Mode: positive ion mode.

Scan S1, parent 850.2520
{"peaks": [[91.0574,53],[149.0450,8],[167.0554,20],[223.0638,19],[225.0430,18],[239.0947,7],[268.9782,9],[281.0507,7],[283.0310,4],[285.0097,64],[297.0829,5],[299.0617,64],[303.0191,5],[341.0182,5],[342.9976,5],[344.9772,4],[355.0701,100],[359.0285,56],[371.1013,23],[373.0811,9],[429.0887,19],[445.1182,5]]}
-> Reads as siloxane background ion. Observed at 700 s.

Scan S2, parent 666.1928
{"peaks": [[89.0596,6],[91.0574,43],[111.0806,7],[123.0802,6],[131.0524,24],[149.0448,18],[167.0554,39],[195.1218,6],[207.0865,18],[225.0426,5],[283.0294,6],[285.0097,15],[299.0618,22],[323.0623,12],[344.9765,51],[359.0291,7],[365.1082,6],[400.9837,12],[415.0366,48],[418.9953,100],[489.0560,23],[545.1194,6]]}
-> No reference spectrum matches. Formula: undetermined. Fragments with one fitting formula: 149.0448 C5H9O5+, 111.0806 C7H11O+, 89.0596 C4H9O2+. Observed at 699 s.

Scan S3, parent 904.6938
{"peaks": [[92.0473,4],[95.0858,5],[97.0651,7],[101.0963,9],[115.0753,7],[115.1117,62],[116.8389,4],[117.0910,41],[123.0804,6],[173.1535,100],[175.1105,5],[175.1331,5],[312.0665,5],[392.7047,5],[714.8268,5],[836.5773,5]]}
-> Fragments: 173.1535 C10H21O2+, 115.1117 C7H15O+. Tentative composition C46H98NO15+. Observed at 700 s.
Ranked candidates for C46H94O15 [M+NH4]+: CCCCOCC(C)OCC(C)OCC(C)OCC(C)OCC(C)OCC(C)OCC(C)OCC(C)OCC(C)OCC(C)OCC(C)OCC(C)OCC(C)OCC(C)O: 0.43 | CCCCOC(C)COC(C)COC(C)COC(C)COC(C)COC(C)COC(C)COC(C)COC(C)COC(C)COC(C)COC(C)COC(C)COC(C)CO: 0.09 | something else: 0.48

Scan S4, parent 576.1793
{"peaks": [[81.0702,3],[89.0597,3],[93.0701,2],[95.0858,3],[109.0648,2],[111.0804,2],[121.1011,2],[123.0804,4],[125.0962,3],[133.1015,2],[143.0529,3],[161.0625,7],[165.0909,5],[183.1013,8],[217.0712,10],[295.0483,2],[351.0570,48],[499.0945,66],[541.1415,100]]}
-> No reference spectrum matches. Formula candidates: C31H31NO8P+ (92% of fragment height). Precursor loses H2O + NH3 to 541.1415. Observed at 696 s.

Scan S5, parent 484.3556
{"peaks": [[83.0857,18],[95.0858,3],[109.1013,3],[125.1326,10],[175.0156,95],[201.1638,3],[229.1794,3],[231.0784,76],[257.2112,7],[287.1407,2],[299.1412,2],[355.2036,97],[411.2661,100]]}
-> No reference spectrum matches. Formula candidates: C27H51NO4P+ (100% of fragment height). Fragments with one fitting formula: 125.1326 C9H17+, 83.0857 C6H11+. Observed at 695 s.

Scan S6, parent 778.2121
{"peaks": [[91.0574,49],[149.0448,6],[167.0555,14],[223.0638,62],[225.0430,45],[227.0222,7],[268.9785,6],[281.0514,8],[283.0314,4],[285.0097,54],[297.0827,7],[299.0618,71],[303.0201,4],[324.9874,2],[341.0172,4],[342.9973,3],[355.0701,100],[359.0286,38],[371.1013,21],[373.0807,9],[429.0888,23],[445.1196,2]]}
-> Reads as siloxane background ion. Observed at 698 s.

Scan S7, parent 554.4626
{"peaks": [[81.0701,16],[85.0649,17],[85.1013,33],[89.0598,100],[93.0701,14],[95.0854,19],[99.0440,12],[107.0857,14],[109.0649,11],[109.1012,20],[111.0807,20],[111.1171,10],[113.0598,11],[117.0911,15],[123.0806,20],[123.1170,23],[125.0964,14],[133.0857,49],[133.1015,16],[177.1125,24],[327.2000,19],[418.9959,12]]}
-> Likely formula C29H60O8 ([M+NH4]+, ion C29H64NO8+). Class: Organooxygen compounds. This scan alone may not settle the call. Observed at 693 s.

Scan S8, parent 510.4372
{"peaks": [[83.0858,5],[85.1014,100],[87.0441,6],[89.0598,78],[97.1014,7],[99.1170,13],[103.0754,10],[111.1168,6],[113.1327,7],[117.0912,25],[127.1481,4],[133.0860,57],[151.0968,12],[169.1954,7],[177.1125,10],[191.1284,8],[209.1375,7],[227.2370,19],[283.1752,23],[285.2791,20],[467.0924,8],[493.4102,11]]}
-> [M+NH4]+ of C27H56O7; a weak lead is CCCCCCCCCCCCCCCOCCOCCOCCOCCOCCOCCO or something close to it. Class: Organooxygen compounds. Observed at 692 s.
Ranked candidates for C27H56O7 [M+NH4]+: CCCCCCCCCCCCCCCOCCOCCOCCOCCOCCOCCO: 0.29 | CCCCCCCCCCCCOCC(C)OCC(C)OCC(C)OCCOCCOCCO: 0.08 | CCCCCCCCCCCCCOCCOCCOCCOCCOCCOCCOCC: 0.04 | something else: 0.59

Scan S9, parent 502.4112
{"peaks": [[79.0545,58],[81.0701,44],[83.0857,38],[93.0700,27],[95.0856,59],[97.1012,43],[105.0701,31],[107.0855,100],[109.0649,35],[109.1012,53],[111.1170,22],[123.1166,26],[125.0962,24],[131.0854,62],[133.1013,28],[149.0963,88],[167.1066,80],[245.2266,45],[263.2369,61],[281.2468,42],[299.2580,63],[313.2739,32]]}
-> The ion is C28H56NO6+. This scan alone may not settle the call. Observed at 702 s.

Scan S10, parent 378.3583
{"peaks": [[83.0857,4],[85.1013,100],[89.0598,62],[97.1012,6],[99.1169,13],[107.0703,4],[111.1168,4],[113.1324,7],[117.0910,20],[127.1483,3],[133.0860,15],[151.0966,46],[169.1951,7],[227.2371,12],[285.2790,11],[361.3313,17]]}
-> Fragments: 151.0966 C6H15O4+, 85.1013 C6H13+. [M+NH4]+ of C21H44O4; a weak lead is 1-[1-(1-dodecoxypropan-2-yloxy)propan-2-yloxy]propan-2-ol, CCCCCCCCCCCCOCC(C)OCC(C)OCC(C)O or something close to it. Class: Organooxygen compounds. Observed at 699 s.
Ranked candidates for C21H44O4 [M+NH4]+: 1-[1-(1-dodecoxypropan-2-yloxy)propan-2-yloxy]propan-2-ol, CCCCCCCCCCCCOCC(C)OCC(C)OCC(C)O: 0.57 | 2-[2-(2-pentadecoxyethoxy)ethoxy]ethanol, CCCCCCCCCCCCCCCOCCOCCOCCO: 0.05 | 2-[2-(2-dodecoxypropoxy)propoxy]propan-1-ol, CCCCCCCCCCCCOC(C)COC(C)COC(C)CO: 0.03 | something else: 0.35

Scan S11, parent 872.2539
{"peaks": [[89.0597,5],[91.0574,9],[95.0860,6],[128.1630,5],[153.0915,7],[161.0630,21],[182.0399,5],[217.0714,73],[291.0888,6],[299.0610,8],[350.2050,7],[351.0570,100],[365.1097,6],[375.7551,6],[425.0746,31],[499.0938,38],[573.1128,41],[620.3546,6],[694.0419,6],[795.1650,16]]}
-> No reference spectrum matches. Formula: undetermined. Fragments with one fitting formula: 153.0915 C9H13O2+, 95.0860 C7H11+, 89.0597 C4H9O2+. Observed at 699 s.

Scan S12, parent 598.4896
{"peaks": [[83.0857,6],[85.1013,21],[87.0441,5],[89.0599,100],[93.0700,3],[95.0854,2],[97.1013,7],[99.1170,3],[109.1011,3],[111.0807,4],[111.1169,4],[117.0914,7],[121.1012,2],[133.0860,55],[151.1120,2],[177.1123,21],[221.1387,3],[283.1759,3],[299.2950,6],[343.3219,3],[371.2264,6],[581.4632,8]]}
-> [M+NH4]+ of C31H64O9; a weak lead is CCCCCCCCCCCCCCCOCCOCCOCCOCCOCCOCCOCCOCCO or something close to it. Class: Organooxygen compounds. Observed at 695 s.
Ranked candidates for C31H64O9 [M+NH4]+: CCCCCCCCCCCCCCCOCCOCCOCCOCCOCCOCCOCCOCCO: 0.67 | something else: 0.33

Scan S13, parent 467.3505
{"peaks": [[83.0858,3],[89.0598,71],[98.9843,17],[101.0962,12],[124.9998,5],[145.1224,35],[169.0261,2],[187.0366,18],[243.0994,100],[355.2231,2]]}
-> Peaks explained: 243.0994 C8H20O6P+, 187.0366 C4H12O6P+, 145.1224 C8H17O2+, 98.9843 H4O4P+. Tentative composition C24H52O6P+. Class: Organic phosphoric acids and derivatives. Observed at 701 s.

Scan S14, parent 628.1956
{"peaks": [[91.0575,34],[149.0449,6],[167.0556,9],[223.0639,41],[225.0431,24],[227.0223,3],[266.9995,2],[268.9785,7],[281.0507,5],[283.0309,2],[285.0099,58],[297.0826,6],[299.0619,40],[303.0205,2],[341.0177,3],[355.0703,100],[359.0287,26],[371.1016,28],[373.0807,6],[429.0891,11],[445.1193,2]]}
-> Reads as siloxane background ion. Observed at 693 s.

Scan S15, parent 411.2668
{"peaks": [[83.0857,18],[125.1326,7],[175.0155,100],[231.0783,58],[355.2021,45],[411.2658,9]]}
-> Tentative composition C23H40O4P+. Observed at 696 s.
Ranked candidates for C23H39O4P [M+H]+: CCCCOP(=O)(OCCCC)Oc1ccc(C2CCC(CCC)CC2)cc1 (in silico): 0.16 | something else: 0.84

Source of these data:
Source given for the study: environmental samples
Mass spectrometer: Q Exactive
Preparation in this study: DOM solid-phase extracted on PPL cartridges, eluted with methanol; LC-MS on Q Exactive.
Study design: Non-targeted metabolomics of dissolved organic matter extracted from seawater of a Patagonian fjord. Samples were taken at several stations and depths.
Sample metadata: setting: water depth 900 m; material: seawater dissolved organic matter (PPL extract); extract: PPL solid-phase extraction, methanol
Data set: DOM - Patagonia Fjord
Tags: DOM, non-targted metabolomics, Sea water, Patagonia
